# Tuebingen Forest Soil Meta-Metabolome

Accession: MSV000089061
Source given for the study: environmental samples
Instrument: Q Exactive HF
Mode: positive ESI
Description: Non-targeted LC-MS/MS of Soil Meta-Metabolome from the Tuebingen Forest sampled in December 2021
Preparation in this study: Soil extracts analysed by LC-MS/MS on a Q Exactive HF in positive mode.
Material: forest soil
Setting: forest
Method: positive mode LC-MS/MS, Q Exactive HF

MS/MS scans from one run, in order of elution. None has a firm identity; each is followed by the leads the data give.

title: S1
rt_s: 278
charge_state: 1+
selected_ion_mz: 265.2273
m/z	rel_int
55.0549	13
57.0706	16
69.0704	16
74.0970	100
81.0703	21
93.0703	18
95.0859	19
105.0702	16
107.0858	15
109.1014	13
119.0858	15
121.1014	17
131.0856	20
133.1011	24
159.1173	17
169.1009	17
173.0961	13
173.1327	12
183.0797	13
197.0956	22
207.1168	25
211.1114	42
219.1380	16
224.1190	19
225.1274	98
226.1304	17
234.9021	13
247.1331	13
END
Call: Tentative composition C16H29N2O+. This spectrum alone may not be enough to confirm it.

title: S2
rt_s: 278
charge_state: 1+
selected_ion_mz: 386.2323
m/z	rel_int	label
57.0705	10	C4H9+
58.0657	10	C3H8N+
60.0451	10	C2H6NO+
74.0970	100	C4H12N+
95.0860	10	C7H11+
107.0857	14	C8H11+
131.0853	18
133.1012	34
147.0804	9	C10H11O+
171.1165	10
197.1326	15	C15H17+
211.1116	10	C15H15O+
217.9981	16
231.1377	9	C15H19O2+
239.1790	14	C18H23+
249.1637	39	C19H21+
250.1661	9
251.1790	15	C19H23+
267.1744	45	C19H23O+
268.1770	14
269.1893	18	C19H25O+
295.1693	12	C20H23O2+ (loss of C3H9NO2)
326.2112	12	C21H28NO2+ (loss of C2H4O2)
327.1951	23	C21H27O3+ (loss of C2H5NO)
329.1734	8
329.2107	10	C21H29O3+ (loss of C2H3NO)
346.2023	8	C20H28NO4+ (loss of C3H4)
386.2314	25	precursor
END
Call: Tentative composition C23H32NO4+.

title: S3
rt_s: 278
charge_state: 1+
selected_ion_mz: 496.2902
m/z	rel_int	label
57.0706	10	C4H9+
60.0451	9	C2H6NO+
67.0233	6
74.0970	100	C4H12N+
81.0703	8	C6H9+
83.0860	6	C6H11+
95.0859	10	C7H11+
107.0496	6	C7H7O+
107.0860	5	C8H11+
119.0856	7	C9H11+
123.1171	6	C9H15+
133.1009	9
147.0803	20	C10H11O+
151.0394	7	C8H7O3+
159.1166	7
161.0976	8
171.1175	8
173.1316	7
175.1486	7	C13H19+
187.1115	6	C13H15O+
187.1477	6	C14H19+
217.8614	10
217.8874	23
255.2097	9
283.2058	6	C20H27O+
298.8750	6
301.2180	7
496.2898	78	precursor
END
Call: Tentative composition C26H42NO8+. This scan alone may not settle the call.

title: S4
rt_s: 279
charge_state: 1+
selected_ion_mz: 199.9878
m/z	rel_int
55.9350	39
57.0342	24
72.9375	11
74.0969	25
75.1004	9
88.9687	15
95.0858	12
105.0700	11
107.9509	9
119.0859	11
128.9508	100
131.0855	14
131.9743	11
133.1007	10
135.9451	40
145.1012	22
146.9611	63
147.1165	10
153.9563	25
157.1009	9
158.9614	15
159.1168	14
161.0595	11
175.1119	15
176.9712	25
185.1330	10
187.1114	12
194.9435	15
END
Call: Likely inorganic or metal-containing ion.

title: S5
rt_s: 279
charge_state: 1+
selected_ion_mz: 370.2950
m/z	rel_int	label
57.0706	10	C4H9+
69.0703	3
73.0471	5
74.0970	100
75.1001	6
81.0704	7	C6H9+
91.0573	6
95.0862	6	C7H11+
109.0646	5	C7H9O+
121.1009	3
187.0745	4
187.1108	6
201.1269	6	C14H17O+
203.1062	13	C13H15O2+
211.1112	6
215.1068	3
215.1421	6
217.1217	5
225.1271	26
229.1216	4
243.1380	12
257.1898	14	C18H25O+
267.1743	35
268.1770	4
285.0095	3
285.1848	20
313.1785	7
327.1950	5
END
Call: Tentative composition C21H40NO4+.

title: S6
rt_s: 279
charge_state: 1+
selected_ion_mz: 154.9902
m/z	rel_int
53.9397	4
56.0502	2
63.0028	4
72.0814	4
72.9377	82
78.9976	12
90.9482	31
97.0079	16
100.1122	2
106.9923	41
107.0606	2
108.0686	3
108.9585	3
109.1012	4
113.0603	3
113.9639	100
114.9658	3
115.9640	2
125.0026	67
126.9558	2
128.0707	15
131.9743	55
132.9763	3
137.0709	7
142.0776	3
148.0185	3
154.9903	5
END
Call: Reads as iron adduct ion (FeC4H7N2O+).

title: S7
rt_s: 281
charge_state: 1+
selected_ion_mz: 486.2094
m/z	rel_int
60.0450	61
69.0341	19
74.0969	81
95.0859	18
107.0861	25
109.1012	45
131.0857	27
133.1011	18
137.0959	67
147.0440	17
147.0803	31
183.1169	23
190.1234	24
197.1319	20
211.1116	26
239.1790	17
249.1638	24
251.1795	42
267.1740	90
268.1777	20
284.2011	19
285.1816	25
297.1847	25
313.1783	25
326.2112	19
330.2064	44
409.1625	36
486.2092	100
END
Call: Fragments with one fitting formula: 147.0803 C10H11O+, 137.0959 C9H13O+, 109.1012 C8H13+, 107.0861 C8H11+, 95.0859 C7H11+, 74.0969 C4H12N+. No confident formula. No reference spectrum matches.

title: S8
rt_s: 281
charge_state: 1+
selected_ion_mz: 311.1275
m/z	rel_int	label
69.0704	2
74.0969	11
81.0702	2
95.0857	2	C7H11+
107.0858	2
109.0648	3	C7H9O+
121.0285	2	C7H5O2+
137.0596	4	C8H9O2+
145.1013	2
169.1007	2
195.1177	2
197.1318	2	C15H17+
199.1120	3	C14H15O+
211.1110	2	C15H15O+
211.1473	4	C16H19+ (loss of C3O4)
225.1268	2	C16H17O+ (loss of C3H2O3)
249.1623	3
253.1952	5
265.1592	2
267.1009	8	C17H15O3+ (loss of C2H4O)
267.1737	5
268.1037	2
281.0805	54	C17H13O4+ (loss of C2H6)
282.0838	10
295.0963	5	C18H15O4+ (loss of CH4)
296.1042	19	C18H16O4+•
297.1071	5
311.1273	100	precursor
END
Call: C19H19O4+; most likely C19H18O4 as [M+H]+. No structure assigned.
